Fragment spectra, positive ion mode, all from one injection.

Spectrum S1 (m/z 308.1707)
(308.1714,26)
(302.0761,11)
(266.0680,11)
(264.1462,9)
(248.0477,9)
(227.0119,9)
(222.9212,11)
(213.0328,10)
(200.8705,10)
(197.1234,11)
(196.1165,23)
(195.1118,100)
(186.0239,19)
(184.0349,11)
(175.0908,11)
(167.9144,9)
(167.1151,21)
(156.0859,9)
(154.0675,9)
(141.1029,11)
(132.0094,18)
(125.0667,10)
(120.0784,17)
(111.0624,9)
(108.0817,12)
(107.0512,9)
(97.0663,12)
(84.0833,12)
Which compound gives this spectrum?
Tentative composition C13H26NO7+. This spectrum alone may not be enough to confirm it. Eluted at 1.5 min.

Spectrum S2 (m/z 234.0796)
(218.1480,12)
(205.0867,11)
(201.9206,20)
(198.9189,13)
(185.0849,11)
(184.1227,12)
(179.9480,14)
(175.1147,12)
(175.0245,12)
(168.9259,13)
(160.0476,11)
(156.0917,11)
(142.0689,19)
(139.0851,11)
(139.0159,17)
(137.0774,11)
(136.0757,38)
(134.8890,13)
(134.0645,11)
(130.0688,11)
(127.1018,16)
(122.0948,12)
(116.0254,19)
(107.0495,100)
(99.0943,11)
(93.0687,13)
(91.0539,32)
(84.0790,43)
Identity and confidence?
Fragments with one fitting formula: 91.0539 C7H7+. Possible markers: 91.0539 (benzyl or tropylium). Eluted at 1.6 min.

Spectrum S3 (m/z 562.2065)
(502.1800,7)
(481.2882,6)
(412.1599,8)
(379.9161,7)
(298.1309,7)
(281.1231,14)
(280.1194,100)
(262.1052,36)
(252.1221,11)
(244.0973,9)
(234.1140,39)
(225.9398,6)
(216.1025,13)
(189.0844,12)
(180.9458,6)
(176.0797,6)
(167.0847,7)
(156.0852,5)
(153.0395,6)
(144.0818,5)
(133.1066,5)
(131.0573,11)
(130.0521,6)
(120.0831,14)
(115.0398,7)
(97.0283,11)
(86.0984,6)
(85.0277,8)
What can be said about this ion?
Fragments with one fitting formula: 115.0398 C5H7O3+, 85.0277 C4H5O2+. Eluted at 1.6 min.

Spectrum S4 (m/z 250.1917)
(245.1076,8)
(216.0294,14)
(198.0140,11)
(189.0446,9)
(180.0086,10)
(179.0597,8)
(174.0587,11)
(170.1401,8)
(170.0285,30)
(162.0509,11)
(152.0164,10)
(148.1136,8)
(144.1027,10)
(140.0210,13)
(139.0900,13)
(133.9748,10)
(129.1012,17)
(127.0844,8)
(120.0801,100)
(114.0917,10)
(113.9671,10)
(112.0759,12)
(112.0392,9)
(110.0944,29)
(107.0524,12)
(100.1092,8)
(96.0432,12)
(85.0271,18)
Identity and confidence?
Fragments with one fitting formula: 120.0801 C8H10N+, 114.0917 C6H12NO+, 112.0759 C6H10NO+. Possible markers: 120.0801 (phenylalanine immonium). Eluted at 2.2 min.

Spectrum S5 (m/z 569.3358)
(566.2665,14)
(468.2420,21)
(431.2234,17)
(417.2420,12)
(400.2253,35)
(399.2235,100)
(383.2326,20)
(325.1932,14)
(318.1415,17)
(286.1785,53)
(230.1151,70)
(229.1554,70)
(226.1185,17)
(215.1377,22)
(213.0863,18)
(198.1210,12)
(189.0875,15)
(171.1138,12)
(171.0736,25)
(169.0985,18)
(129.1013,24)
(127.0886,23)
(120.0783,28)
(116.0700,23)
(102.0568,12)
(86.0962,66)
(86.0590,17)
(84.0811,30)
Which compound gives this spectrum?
Fragments with one fitting formula: 116.0700 C5H10NO2+, 86.0962 C5H12N+, 84.0811 C5H10N+. Possible markers: 86.0962 (leucine or isoleucine immonium), 84.0811 (lysine or pipecolate immonium). Eluted at 2.6 min.

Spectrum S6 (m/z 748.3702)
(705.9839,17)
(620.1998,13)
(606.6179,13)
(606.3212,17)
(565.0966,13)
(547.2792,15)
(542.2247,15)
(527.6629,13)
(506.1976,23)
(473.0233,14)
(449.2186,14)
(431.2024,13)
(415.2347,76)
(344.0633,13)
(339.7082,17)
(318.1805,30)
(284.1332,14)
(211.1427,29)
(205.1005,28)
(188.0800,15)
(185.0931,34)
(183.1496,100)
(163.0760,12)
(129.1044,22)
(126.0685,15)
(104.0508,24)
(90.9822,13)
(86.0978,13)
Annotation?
Tentative composition C35H54N7O9S+. Estimated probability 0.56. Eluted at 3.0 min.
Possible structures for C35H53N7O9S [M+H]+ (probability): CSCCC(NC(=O)C(NC(=O)C(N)C(C)O)C(C)O)C(=O)N1CCCC1C(=O)NC(CC(C)C)C(=O)NC(Cc1c[nH]c2ccccc12)C(=O)O, p=32%; other, p=68%
Annotated peaks: 318.1805: C17H24N3O3+; 284.1332: C10H22NO8+; 211.1427: C9H17N5O+•; 185.0931: C8H13N2O3+; 183.1496: C10H19N2O+

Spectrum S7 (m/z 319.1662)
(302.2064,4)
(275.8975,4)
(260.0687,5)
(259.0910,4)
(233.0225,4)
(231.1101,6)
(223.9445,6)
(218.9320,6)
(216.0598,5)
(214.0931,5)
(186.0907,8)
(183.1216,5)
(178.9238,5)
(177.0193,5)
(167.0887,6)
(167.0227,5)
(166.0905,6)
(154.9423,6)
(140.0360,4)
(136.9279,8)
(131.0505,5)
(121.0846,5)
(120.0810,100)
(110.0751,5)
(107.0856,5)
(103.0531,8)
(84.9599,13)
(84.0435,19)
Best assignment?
Fragments with one fitting formula: 120.0810 C8H10N+, 107.0856 C8H11+, 84.0435 C4H6NO+. Possible markers: 120.0810 (phenylalanine immonium), 84.0435 (glutamate or glutamine fragment). Eluted at 3.7 min.

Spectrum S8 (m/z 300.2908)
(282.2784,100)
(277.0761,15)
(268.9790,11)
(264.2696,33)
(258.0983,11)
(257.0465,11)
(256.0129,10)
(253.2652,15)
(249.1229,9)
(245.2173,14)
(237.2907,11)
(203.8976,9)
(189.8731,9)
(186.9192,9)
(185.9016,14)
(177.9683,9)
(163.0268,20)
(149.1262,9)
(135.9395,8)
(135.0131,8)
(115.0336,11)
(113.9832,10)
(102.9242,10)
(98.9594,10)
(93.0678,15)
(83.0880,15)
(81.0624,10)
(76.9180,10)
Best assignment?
Tentative composition C18H38NO2+. Much of the strong signal is not assigned to this ion. Eluted at 5.3 min.

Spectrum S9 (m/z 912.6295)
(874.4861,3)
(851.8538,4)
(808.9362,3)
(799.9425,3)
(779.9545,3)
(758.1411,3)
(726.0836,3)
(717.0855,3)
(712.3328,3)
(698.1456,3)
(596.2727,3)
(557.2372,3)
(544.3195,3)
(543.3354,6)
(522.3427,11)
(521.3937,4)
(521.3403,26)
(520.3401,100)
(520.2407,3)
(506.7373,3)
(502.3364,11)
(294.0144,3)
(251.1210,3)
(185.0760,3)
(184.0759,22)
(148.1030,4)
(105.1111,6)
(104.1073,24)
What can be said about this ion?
Tentative composition C50H91NO11P+. A better scan would help confirm this. Estimated probability 0.73. Eluted at 6.1 min.
Annotated peaks: 521.3403: C30H50O5P+; 520.3401: C26H51NO7P+; 502.3364: C26H48NO8+; 184.0759: C12H10NO+; 104.1073: C5H14NO+

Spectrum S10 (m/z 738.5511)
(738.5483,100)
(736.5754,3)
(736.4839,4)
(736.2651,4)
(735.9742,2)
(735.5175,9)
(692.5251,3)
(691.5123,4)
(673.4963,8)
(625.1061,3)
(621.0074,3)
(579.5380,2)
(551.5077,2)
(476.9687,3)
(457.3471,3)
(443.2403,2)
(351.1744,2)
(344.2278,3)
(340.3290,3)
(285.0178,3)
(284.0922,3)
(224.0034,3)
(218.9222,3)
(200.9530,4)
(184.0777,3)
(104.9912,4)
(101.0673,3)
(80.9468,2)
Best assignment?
Tentative composition C40H77NNaO9+. A better scan would help confirm this. Eluted at 7.0 min.

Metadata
Organism: Bifidobacterium longum
Acquired on: maXis
Extract: methanol
Medium: fecal culture medium with bile salts
Time: 72 h anaerobic incubation
Material: bacterial culture
Method: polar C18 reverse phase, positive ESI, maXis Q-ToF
Strain: Bifidobacterium longum subsp. longum 35B
Study: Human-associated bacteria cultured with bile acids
Tags: bacteria, cultures, bile acids, anaerobes, LC-MS/MS, metabolomics
